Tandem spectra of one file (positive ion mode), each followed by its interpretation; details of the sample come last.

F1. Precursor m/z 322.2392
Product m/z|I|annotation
322.2401|1.00|C19H32NO3+ precursor
290.2134|0.20|C18H28NO2+
173.0824|0.11|
113.0610|0.10|C6H9O2+
245.1190|0.08|
217.1239|0.07|
203.1081|0.06|
305.1441|0.06|
121.0660|0.05|C8H9O+
119.0868|0.05|C9H11+
263.1292|0.05|
189.0926|0.05|
107.0868|0.05|C8H11+
109.0661|0.05|C7H9O+
161.0973|0.05|C11H13O+
173.0976|0.05|C12H13O+
231.1032|0.05|
175.1131|0.05|C12H15O+
157.1025|0.05|C12H13+
159.1181|0.05|C12H15+
145.1023|0.05|
141.0557|0.04|C7H9O3+
Assignment: Tentative composition C19H32NO3+. (p = 0.90). RT = 484 s

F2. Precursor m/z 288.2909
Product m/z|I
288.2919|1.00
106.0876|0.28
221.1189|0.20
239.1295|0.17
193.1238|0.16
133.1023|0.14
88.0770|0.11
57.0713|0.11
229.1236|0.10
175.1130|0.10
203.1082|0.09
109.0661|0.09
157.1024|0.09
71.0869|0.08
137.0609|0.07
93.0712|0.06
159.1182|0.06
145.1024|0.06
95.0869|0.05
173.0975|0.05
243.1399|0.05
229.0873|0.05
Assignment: Tentative composition C17H38NO2+. RT = 484 s

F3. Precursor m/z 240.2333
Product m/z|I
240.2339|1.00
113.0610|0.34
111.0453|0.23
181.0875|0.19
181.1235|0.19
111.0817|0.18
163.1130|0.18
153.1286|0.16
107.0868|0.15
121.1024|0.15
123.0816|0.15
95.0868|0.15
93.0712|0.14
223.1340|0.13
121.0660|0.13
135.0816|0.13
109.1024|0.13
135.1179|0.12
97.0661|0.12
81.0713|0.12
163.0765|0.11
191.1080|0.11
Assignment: Tentative composition C15H30NO+. This spectrum alone may not be enough to confirm it. RT = 485 s

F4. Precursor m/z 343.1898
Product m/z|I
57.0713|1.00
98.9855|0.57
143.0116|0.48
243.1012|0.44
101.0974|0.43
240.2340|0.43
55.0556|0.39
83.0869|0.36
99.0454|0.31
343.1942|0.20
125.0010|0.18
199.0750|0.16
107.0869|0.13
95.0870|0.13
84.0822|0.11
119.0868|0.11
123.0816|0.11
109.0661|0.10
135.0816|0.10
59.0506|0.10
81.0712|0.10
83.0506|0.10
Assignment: Low-mass fragments fit 119.0868 C9H11+, 109.0661 C7H9O+, 107.0869 C8H11+, 101.0974 C6H13O+, 99.0454 C5H7O2+, 95.0870 C7H11+. RT = 488 s

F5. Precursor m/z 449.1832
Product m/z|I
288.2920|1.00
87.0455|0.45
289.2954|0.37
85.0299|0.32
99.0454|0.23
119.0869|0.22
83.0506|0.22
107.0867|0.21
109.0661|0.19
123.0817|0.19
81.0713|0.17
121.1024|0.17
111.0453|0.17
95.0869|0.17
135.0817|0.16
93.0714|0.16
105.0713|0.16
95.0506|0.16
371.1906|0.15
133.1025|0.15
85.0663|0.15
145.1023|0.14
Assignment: Low-mass fragments fit 119.0869 C9H11+, 111.0453 C6H7O2+, 109.0661 C7H9O+, 107.0867 C8H11+, 105.0713 C8H9+, 99.0454 C5H7O2+, 95.0869 C7H11+, 95.0506 C6H7O+. RT = 488 s

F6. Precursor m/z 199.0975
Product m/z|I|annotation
139.0765|1.00|C8H11O2+
167.0716|0.45|C9H11O3+
111.0817|0.23|C7H11O+
93.0712|0.19|C7H9+
121.0660|0.08|C8H9O+
55.0192|0.06|C3H3O+
83.0869|0.05|C6H11+
140.0798|0.05|
115.0402|0.04|C5H7O3+
Assignment: Ion C10H15O4+, likely [M+H]+ of C10H14O4; structure open. (p = 0.89). RT = 490 s

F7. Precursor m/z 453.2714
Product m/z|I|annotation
59.0506|1.00|C3H7O+
167.0718|0.69|C9H11O3+
101.0611|0.68|C5H9O2+
81.0349|0.48|C5H5O+
143.0716|0.45|C7H11O3+
139.0766|0.34|C8H11O2+
422.2489|0.30|
109.0297|0.29|C6H5O2+
113.0611|0.28|C6H9O2+
85.0298|0.27|C4H5O2+
87.0455|0.26|C4H7O2+
83.0506|0.23|C5H7O+
115.0767|0.22|C6H11O2+
69.0349|0.20|C4H5O+
185.0825|0.20|C9H13O4+
97.0662|0.19|C6H9O+
127.0404|0.18|C6H7O3+
93.0712|0.18|C7H9+
111.0454|0.18|C6H7O2+
109.0662|0.17|C7H9O+
99.0454|0.17|C5H7O2+
95.0505|0.17|C6H7O+
Assignment: Ion C21H41O10+, likely [M+H]+ of C21H40O10; structure open. A better scan would help confirm this. (p = 0.70). RT = 490 s

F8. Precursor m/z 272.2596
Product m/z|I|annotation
272.2606|1.00|C16H34NO2+ precursor
104.0720|0.30|C4H10NO2+
58.0666|0.22|C3H8N+
57.0713|0.09|C4H9+
71.0869|0.06|C5H11+
85.1026|0.03|C6H13+
113.0610|0.03|C6H9O2+
135.0816|0.02|
163.0767|0.02|
107.0869|0.02|C8H11+
95.0869|0.01|C7H11+
221.1191|0.01|
123.0816|0.01|
Assignment: Likely 2-(Dodecyldimethylammonio)acetate, CCCCCCCCCCCC[N+](C)(C)CC(=O)[O-] or a close isomer (C16H33NO2, [M+H]+). Likely class: Carboxylic acids and derivatives. (p = 0.80). RT = 495 s.
Possible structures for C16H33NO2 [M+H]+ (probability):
2-(Dodecyldimethylammonio)acetate, CCCCCCCCCCCC[N+](C)(C)CC(=O)[O-]: 80%
none of these: 20%

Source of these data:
Listed for the study as a whole: Synechococcus, environmental samples
MS platform: Q Exactive
Method: Pos mode, MS2
Title: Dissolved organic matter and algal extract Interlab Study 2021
